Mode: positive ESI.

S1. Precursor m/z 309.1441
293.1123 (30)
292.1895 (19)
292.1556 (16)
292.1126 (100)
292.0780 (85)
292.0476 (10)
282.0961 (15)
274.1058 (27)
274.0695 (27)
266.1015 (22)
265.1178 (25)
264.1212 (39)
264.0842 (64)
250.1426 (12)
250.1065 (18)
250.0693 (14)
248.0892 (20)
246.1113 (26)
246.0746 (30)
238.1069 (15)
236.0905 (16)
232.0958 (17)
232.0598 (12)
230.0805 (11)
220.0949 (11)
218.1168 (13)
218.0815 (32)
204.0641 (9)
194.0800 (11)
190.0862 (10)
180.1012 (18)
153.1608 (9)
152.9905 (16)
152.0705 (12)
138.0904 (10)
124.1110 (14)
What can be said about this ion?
Composition C15H21N2O5+; not identified further. Another ion of the same compound would help confirm this. tR 116 s.

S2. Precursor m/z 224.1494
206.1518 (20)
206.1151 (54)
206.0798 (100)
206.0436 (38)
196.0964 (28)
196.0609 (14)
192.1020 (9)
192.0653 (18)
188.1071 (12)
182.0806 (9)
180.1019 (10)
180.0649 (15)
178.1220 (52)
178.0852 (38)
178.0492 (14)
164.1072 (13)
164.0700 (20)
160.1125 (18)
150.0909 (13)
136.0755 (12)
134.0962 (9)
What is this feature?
No confident formula. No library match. tR 118 s.

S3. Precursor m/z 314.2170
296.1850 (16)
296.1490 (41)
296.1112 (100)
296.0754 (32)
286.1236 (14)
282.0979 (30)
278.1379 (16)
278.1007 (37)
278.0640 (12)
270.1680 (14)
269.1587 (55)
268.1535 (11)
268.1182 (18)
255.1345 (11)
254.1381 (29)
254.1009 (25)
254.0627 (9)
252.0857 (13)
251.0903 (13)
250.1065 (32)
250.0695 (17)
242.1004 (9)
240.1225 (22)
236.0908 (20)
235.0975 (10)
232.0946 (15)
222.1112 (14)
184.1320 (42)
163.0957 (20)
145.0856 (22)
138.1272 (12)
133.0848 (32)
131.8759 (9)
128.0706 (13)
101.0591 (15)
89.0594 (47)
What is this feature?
Tentative composition C13H32NO7+. A better scan would help confirm this. tR 119 s.

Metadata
Source given for the study: environmental samples
Acquired on: LTQ Orbitrap Elite
Setting: pier ocean water
Site: Imperial Beach
Method: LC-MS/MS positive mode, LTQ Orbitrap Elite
Material: seawater or river water
Extract: PPL solid-phase extraction
Latitude and longitude as deposited: 32.58 N, 117.14 W
Project: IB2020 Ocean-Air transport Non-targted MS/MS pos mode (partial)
